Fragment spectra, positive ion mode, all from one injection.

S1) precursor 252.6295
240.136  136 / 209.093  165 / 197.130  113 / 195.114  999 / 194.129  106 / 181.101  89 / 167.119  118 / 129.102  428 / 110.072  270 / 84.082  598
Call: Formula: undetermined. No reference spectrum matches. RT 1.0 min.

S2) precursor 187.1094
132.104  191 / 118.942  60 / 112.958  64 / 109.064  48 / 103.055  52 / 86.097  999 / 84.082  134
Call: Small ions: 86.097 C5H12N+. Commonly read as 86.097 (leucine or isoleucine immonium), though other structures fit. Formula: undetermined. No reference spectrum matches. RT 1.3 min.

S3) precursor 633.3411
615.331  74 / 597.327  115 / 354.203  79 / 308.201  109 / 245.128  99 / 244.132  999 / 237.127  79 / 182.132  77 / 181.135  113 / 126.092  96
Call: Small ions: 126.092 C7H12NO+. Formula: undetermined. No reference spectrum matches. RT 1.5 min.

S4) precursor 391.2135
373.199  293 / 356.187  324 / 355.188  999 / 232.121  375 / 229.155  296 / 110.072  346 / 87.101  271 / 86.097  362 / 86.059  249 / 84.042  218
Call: Small ions: 86.097 C5H12N+. Commonly read as 86.097 (leucine or isoleucine immonium), though other structures fit. Formula: undetermined. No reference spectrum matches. RT 1.7 min.

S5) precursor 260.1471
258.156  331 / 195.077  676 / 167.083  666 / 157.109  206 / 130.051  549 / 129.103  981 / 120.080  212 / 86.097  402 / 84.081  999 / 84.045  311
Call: Small ions: 120.080 C8H10N+, 86.097 C5H12N+, 84.081 C5H10N+. Commonly read as 120.080 (phenylalanine immonium), 86.097 (leucine or isoleucine immonium), 84.081 (lysine or pipecolate immonium), though other structures fit. Formula: undetermined. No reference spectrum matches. RT 2.1 min.

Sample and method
Source given for the study: multiple bacteria species
Mass spectrometer: maXis
Strain: Clostridium sp. HGF2
Medium: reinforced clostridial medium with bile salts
Time: 72 h anaerobic incubation
Extract: methanol
Material: bacterial culture
Method: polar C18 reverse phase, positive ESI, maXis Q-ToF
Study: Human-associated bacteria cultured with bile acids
